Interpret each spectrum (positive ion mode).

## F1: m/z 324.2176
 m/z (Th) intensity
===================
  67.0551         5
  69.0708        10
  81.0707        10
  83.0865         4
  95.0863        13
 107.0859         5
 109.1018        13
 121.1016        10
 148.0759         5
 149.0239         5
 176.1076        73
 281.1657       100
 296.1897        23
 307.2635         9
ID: Best ion formula, uncertain: C18H30NO4+. This spectrum alone may not be enough to confirm it. Some main peaks are unassigned, so the spectrum may be mixed. RT = 23.6 min

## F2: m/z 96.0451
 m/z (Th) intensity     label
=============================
  68.0504         3  C4H6N+
  69.0344         3  C4H5O+
  69.0455         2
  96.0452       100 precursor
ID: Best ion formula, uncertain: C5H6NO+. RT = 23.6 min

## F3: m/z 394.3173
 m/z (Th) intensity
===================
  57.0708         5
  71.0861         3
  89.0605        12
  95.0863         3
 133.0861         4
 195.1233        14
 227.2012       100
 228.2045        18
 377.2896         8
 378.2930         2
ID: C20H44NO6+; most likely C20H40O6 as [M+NH4]+. No structure assigned. Some main peaks are unassigned, so the spectrum may be mixed. RT = 23.6 min

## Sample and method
Source: Cyrtopodium glutiniferum
MS platform: Q Exactive Plus
Preparation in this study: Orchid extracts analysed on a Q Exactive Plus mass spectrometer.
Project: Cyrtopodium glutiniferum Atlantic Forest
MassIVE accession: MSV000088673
